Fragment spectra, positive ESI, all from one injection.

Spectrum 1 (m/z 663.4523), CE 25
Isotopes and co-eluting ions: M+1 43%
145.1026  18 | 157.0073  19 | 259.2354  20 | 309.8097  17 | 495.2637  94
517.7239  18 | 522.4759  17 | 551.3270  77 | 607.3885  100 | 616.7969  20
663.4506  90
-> Tentatively Tris(2,4-di-tert-butylphenyl)phosphate, CC(C)(C)c1ccc(OP(=O)(Oc2ccc(C(C)(C)C)cc2C(C)(C)C)Oc2ccc(C(C)(C)C)cc2C(C)(C)C)c(C(C)(C)C)c1 (C42H63O4P, [M+H]+). Class: Organic phosphoric acids and derivatives. Eluted at 21.9 min.
Structure candidates for C42H63O4P [M+H]+, most likely first: Tris(2,4-di-tert-butylphenyl)phosphate, CC(C)(C)c1ccc(OP(=O)(Oc2ccc(C(C)(C)C)cc2C(C)(C)C)Oc2ccc(C(C)(C)C)cc2C(C)(C)C)c(C(C)(C)C)c1 0.68 | other 0.32
Peaks: 663.4506: precursor | 607.3885: C38H56O4P+ loss of C4H8 | 551.3270: C34H48O4P+ loss of C8H16 | 495.2637: C30H40O4P+ loss of C12H24

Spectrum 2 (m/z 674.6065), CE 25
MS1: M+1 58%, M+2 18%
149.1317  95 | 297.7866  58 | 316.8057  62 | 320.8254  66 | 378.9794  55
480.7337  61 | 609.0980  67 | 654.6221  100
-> Likely inorganic or metal-containing ion. Eluted at 22.1 min.

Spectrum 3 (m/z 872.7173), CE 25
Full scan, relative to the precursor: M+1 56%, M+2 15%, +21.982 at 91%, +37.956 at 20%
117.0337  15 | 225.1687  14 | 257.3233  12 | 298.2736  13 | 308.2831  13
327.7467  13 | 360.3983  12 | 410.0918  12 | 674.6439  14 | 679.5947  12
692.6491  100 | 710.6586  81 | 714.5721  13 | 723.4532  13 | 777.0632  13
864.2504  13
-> Composition C50H98NO10+; not identified further. Eluted at 22.3 min.

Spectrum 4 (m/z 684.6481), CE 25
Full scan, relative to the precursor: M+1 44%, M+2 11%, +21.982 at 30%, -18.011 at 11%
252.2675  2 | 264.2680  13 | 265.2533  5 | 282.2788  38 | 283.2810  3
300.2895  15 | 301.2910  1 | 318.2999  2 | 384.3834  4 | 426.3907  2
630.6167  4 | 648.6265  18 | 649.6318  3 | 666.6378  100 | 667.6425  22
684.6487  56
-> A weak lead: Cer 42:0;O4, C42H85NO5, [M+H]+. Eluted at 22.7 min.
Peaks: 684.6487: precursor | 666.6378: C42H84NO4+ loss of H2O | 648.6265: C42H82NO3+ loss of 2 H2O | 264.2680: C18H34N+

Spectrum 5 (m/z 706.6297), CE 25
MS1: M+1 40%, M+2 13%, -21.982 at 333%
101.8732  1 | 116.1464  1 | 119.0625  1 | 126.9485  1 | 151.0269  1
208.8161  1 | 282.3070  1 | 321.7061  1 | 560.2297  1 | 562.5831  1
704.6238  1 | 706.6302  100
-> Composition C42H85NNaO5+; not identified further. Another ion of the same compound would help confirm this. Eluted at 22.7 min.

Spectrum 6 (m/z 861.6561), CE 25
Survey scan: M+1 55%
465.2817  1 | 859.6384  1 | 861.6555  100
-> Tentatively CCCCCCC=CCC=CCCCCCCC(=O)OCC1OC(OC2CCC3(C)C(=CCC4C3CCC3(C)C(C(C)CCC(CC)C(C)C)CCC43)C2)C(O)C(O)C1O or a related isomer (C53H90O7, [M+Na]+). Class: Steroids and steroid derivatives. Another ion of the same compound would help confirm this. Eluted at 22.9 min.
Peaks: 861.6555: precursor | 465.2817: C26H41O7+

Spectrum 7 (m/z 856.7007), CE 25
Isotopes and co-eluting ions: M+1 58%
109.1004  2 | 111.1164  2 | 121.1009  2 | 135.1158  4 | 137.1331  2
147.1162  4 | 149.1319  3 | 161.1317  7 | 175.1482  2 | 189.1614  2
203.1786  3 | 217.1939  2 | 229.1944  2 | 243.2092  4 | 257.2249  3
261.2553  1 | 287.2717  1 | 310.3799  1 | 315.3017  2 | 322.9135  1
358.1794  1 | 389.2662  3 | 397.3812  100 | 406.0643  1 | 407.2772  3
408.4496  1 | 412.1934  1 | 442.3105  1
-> Ion C53H94NO7+, likely [M+NH4]+ of C53H90O7; structure open. Class: Steroids and steroid derivatives. Eluted at 23.0 min.
Structure candidates for C53H90O7 [M+NH4]+, most likely first: CCCCCC=CCC=CCCCCCCCC(=O)OCC1OC(OC2CCC3(C)C(=CCC4C3CCC3(C)C(C(C)CCC(CC)C(C)C)CCC43)C2)C(O)C(O)C1O 0.29 | CCCCCC=CCC=CCCCCCCCC(=O)OC1C(O)C(CO)OC(OC2CCC3(C)C(=CCC4C3CCC3(C)C(C(C)CCC(CC)C(C)C)CCC43)C2)C1O 0.07 | other 0.64
Peaks: 397.3812: C29H49+ | 161.1317: C12H17+ | 147.1162: C11H15+ | 135.1158: C10H15+

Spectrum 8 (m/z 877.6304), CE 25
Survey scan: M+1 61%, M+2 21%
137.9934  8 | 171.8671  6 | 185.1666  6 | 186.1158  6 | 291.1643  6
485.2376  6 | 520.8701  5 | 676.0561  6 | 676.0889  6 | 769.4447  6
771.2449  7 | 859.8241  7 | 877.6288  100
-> Composition C53H90KO7+; not identified further. Another ion of the same compound would help confirm this. Eluted at 23.0 min.

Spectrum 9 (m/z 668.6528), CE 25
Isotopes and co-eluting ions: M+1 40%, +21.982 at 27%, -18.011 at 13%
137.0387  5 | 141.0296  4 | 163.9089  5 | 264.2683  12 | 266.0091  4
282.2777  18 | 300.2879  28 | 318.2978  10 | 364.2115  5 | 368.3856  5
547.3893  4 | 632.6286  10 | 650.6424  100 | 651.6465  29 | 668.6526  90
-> Probably Cer 42:0;O3, C42H85NO4, as [M+H]+. Eluted at 23.1 min.
Peaks: 668.6526: precursor | 650.6424: C42H84NO3+ loss of H2O | 318.2978: C18H40NO3+ | 300.2879: C18H38NO2+ | 282.2777: C18H36NO+

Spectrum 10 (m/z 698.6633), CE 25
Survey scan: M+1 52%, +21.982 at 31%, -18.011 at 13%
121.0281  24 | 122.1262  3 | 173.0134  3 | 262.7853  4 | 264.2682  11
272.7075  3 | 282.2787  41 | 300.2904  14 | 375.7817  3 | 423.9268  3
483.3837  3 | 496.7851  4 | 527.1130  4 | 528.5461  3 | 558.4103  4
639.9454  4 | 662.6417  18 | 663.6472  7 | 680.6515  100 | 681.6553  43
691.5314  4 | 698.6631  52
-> Probably Cer 43:0;O4, C43H87NO5, as [M+H]+. This scan alone may not settle the call. Eluted at 23.2 min.
Peaks: 698.6631: precursor | 680.6515: C43H86NO4+ loss of H2O | 662.6417: C43H84NO3+ loss of 2 H2O | 264.2682: C18H34N+ | 121.0281: C7H5O2+

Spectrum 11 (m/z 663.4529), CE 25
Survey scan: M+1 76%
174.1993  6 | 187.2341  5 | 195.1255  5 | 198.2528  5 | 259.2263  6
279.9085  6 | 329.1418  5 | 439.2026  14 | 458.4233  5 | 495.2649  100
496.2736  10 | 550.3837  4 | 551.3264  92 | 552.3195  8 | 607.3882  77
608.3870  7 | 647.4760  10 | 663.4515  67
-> Tentatively Tris(2,4-di-tert-butylphenyl)phosphate, CC(C)(C)c1ccc(OP(=O)(Oc2ccc(C(C)(C)C)cc2C(C)(C)C)Oc2ccc(C(C)(C)C)cc2C(C)(C)C)c(C(C)(C)C)c1 (C42H63O4P, [M+H]+). Class: Organic phosphoric acids and derivatives. Eluted at 23.4 min.
Structure candidates for C42H63O4P [M+H]+, most likely first: Tris(2,4-di-tert-butylphenyl)phosphate, CC(C)(C)c1ccc(OP(=O)(Oc2ccc(C(C)(C)C)cc2C(C)(C)C)Oc2ccc(C(C)(C)C)cc2C(C)(C)C)c(C(C)(C)C)c1 0.58 | other 0.42
Peaks: 663.4515: precursor | 607.3882: C38H56O4P+ loss of C4H8 | 551.3264: C34H48O4P+ loss of C8H16 | 495.2649: C30H40O4P+ loss of C12H24

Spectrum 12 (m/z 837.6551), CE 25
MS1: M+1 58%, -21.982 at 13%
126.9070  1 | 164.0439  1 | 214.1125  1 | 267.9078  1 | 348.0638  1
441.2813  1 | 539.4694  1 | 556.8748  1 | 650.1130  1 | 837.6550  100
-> Composition C51H90NaO7+; not identified further. Another ion of the same compound would help confirm this. Eluted at 23.6 min.

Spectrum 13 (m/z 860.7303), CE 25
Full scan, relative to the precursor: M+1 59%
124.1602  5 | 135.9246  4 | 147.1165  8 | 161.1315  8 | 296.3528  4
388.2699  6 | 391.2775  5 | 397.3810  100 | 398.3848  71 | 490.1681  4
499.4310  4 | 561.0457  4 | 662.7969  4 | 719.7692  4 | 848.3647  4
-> Ion C53H98NO7+, likely [M+NH4]+ of C53H94O7; structure open. Class: Steroids and steroid derivatives. Eluted at 23.6 min.
Structure candidates for C53H94O7 [M+NH4]+, most likely first: CCCCCCCCCCCCCCCCCC(=O)OCC1OC(OC2CCC3(C)C(=CCC4C3CCC3(C)C(C(C)CCC(CC)C(C)C)CCC43)C2)C(O)C(O)C1O 0.30 | CCCCCCCCCCCCCCCCCC(=O)OC1C(CO)OC(OC2CCC3(C)C(=CCC4C3CCC3(C)C(C(C)CCC(CC)C(C)C)CCC43)C2)C(O)C1O (in silico) 0.03 | other 0.67
Peaks: 397.3810: C29H49+ | 161.1315: C12H17+ | 147.1165: C11H15+

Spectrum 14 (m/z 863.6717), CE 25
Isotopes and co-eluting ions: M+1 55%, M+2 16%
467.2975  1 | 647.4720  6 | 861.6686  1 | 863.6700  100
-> Composition C53H92NaO7+; not identified further. Another ion of the same compound would help confirm this. Eluted at 23.7 min.

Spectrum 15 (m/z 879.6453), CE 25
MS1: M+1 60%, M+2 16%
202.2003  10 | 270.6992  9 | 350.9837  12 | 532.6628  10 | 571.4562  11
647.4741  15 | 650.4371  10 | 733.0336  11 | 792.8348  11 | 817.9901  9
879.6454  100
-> Tentative composition C53H92KO7+. Another ion of the same compound would help confirm this. Eluted at 23.8 min.

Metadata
Species: Hevea spruceana
MS platform: Thermo LTQ XL
Sample: material: latex; method: positive mode, reversed phase C18; chromatography: Reversed phase; CERI L-column3 C18 Metal-Free column (100 x 2mm, 2µm); sample source: Latex
Dataset: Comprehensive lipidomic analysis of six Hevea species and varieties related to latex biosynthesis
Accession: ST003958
